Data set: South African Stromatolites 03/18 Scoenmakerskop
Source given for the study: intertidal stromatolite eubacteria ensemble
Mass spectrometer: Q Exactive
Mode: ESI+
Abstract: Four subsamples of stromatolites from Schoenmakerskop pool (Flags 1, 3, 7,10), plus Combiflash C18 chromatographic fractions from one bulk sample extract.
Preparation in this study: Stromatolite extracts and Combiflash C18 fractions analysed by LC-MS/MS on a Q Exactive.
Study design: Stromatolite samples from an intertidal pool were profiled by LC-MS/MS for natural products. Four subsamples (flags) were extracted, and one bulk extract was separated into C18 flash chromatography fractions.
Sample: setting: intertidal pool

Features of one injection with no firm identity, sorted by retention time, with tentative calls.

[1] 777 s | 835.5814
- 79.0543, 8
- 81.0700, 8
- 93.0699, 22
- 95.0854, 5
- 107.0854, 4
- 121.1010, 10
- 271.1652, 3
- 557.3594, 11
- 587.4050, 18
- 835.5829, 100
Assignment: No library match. Formula: undetermined. Small ions: 107.0854 C8H11+, 95.0854 C7H11+, 93.0699 C7H9+, 81.0700 C6H9+, 79.0543 C6H7+.

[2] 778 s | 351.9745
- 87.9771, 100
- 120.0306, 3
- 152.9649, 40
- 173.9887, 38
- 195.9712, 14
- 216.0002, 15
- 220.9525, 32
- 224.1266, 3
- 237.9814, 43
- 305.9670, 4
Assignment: Likely inorganic or metal-containing ion.

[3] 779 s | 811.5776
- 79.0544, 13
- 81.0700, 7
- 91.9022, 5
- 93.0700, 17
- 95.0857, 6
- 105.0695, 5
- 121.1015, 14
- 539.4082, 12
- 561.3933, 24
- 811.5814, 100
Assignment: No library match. Formula: undetermined. Small ions: 105.0695 C8H9+, 95.0857 C7H11+, 93.0700 C7H9+, 81.0700 C6H9+, 79.0544 C6H7+.

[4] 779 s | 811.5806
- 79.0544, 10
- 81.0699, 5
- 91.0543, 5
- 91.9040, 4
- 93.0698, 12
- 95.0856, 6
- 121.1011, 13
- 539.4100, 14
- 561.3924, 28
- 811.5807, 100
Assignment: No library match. Formula: undetermined. Small ions: 95.0856 C7H11+, 93.0698 C7H9+, 91.0543 C7H7+, 81.0699 C6H9+, 79.0544 C6H7+.

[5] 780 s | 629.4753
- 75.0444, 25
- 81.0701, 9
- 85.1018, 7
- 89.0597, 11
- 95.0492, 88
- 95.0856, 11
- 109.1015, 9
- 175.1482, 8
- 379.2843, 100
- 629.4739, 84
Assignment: Best ion formula, uncertain: C37H66NaO6+.
Assigned peaks: 629.4739: precursor; 379.2843: C23H39O4+; 175.1482: C13H19+; 109.1015: C8H13+; 95.0856: C7H11+; 95.0492: C6H7O+; 85.1018: C6H13+; 81.0701: C6H9+; 75.0444: C3H7O2+

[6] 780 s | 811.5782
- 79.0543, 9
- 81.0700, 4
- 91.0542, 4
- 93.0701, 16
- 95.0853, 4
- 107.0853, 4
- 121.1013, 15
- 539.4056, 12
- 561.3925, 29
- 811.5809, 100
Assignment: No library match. Formula: undetermined. Small ions: 107.0853 C8H11+, 95.0853 C7H11+, 93.0701 C7H9+, 91.0542 C7H7+, 81.0700 C6H9+, 79.0543 C6H7+.

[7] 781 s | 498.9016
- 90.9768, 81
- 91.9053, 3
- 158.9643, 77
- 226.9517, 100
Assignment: Reads as salt cluster ion (C7H3O10F6Na6+).

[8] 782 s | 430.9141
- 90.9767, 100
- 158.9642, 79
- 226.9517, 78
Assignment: Reads as salt cluster ion (C6H6O12Na7+).

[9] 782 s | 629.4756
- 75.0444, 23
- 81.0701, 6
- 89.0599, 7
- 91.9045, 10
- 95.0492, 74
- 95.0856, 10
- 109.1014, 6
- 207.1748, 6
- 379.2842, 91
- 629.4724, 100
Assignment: Best ion formula, uncertain: C37H66NaO6+.
Assigned peaks: 629.4724: precursor; 379.2842: C23H39O4+; 207.1748: C14H23O+; 109.1014: C8H13+; 95.0856: C7H11+; 95.0492: C6H7O+; 81.0701: C6H9+; 75.0444: C3H7O2+

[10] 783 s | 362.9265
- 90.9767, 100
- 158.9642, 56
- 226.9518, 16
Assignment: Reads as salt cluster ion (C5H5O10Na6+).

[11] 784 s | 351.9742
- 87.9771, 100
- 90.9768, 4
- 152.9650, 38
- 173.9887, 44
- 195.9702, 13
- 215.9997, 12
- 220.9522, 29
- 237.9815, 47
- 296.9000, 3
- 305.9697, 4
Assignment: Likely inorganic or metal-containing ion.

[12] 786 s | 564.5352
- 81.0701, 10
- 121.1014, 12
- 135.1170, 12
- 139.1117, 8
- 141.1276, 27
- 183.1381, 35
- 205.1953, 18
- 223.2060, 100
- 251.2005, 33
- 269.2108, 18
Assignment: Best ion formula, uncertain: C36H70NO3+.
Assigned peaks: 269.2108: C16H29O3+; 251.2005: C16H27O2+; 223.2060: C15H27O+; 205.1953: C15H25+; 183.1381: C11H19O2+; 141.1276: C9H17O+; 139.1117: C9H15O+; 135.1170: C10H15+; 81.0701: C6H9+

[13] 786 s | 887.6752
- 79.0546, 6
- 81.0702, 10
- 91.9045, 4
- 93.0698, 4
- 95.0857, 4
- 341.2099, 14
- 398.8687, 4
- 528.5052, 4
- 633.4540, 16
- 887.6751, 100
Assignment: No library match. Formula: undetermined. Small ions: 95.0857 C7H11+, 93.0698 C7H9+, 81.0702 C6H9+, 79.0546 C6H7+.

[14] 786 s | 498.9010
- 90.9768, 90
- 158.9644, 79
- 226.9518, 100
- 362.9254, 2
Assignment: Reads as salt cluster ion (C7H3O10F6Na6+).

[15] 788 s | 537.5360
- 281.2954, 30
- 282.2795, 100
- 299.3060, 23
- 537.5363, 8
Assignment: Likely N-[2-(hexadecanoylamino)ethyl]hexadecanamide, CCCCCCCCCCCCCCCC(=O)NCCNC(=O)CCCCCCCCCCCCCCC or a close isomer (C34H68N2O2, [M+H]+). Class: Fatty Acyls.
Chance of each structure for C34H68N2O2 [M+H]+: N-[2-(hexadecanoylamino)ethyl]hexadecanamide, CCCCCCCCCCCCCCCC(=O)NCCNC(=O)CCCCCCCCCCCCCCC (0.73); 2-hexyl-N-[2-(2-hexyldecanoylamino)ethyl]decanamide, CCCCCCCCC(CCCCCC)C(=O)NCCNC(=O)C(CCCCCC)CCCCCCCC (0.04); other (0.23)
Assigned peaks: 537.5363: precursor; 299.3060: C18H39N2O+; 282.2795: C18H36NO+; 281.2954: C18H37N2+
